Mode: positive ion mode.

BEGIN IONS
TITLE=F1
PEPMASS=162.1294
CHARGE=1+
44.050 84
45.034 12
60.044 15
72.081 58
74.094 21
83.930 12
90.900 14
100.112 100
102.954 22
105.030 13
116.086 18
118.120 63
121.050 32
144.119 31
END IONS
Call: Losses from the precursor: H2O to 144.119. Small ions: 100.112 C6H14N+, 72.081 C4H10N+, 44.050 C2H6N+.

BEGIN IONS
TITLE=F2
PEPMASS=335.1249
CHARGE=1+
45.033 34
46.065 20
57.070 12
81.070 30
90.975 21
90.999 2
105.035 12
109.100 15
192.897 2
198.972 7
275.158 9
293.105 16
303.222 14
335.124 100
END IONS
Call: Small ions: 109.100 C8H13+, 81.070 C6H9+, 57.070 C4H9+, 46.065 C2H8N+, 45.033 C2H5O+.

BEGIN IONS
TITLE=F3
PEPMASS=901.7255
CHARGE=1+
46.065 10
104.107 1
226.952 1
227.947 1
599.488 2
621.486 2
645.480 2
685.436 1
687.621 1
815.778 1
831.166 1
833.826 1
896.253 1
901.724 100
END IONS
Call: Small ions: 104.107 C5H14NO+, 46.065 C2H8N+.

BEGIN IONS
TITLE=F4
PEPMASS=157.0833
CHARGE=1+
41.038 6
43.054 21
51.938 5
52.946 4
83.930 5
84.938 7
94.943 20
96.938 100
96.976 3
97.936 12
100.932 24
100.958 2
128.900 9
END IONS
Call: Small ions: 43.054 C3H7+.

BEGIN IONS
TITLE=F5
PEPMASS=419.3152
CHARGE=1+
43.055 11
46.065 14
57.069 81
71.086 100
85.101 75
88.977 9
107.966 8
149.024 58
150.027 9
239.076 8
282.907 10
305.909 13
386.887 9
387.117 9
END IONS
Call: Tentative composition C26H43O4+. The call may need more than this one scan.
Fragment ions: 43.055 C3H7+; 57.069 C4H9+; 71.086 C5H11+; 85.101 C6H13+; 149.024 C8H5O3+

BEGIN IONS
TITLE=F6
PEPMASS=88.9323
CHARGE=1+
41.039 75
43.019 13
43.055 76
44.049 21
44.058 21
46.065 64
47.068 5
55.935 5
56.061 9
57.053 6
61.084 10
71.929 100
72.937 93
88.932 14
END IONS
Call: Reads as iron adduct ion (FeHO2+).

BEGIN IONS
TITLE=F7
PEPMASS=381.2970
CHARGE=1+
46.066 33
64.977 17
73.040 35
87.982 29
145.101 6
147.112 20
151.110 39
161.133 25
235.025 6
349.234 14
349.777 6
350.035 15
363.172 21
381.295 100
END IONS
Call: Small ions: 161.133 C12H17+, 147.112 C6H15N2O2+, 145.101 C11H13+, 73.040 C2H5N2O+, 46.066 C2H8N+.

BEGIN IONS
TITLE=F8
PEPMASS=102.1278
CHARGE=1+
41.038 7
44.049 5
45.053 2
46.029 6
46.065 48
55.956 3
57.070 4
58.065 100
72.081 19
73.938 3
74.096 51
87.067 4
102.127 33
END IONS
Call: [M+H]+ of C6H15N, probably Triethylamine, CCN(CC)CC. Likely class: Organonitrogen compounds.
Fragment ions: 41.038 C3H5+ loss of C3H11N; 44.049 C2H6N+ loss of C4H10; 46.065 C2H8N+ loss of C4H8; 57.070 C4H9+ loss of C2H7N; 58.065 C3H8N+ loss of C3H8; 72.081 C4H10N+ loss of C2H6; 74.096 C4H12N+ loss of C2H4; 102.127 C6H16N+ precursor
Ranked candidates for C6H15N [M+H]+: Triethylamine, CCN(CC)CC 0.80; something else 0.20

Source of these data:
Organism or sample type: Homo sapiens
Instrument: 6545 Q-TOF LC/MS
Study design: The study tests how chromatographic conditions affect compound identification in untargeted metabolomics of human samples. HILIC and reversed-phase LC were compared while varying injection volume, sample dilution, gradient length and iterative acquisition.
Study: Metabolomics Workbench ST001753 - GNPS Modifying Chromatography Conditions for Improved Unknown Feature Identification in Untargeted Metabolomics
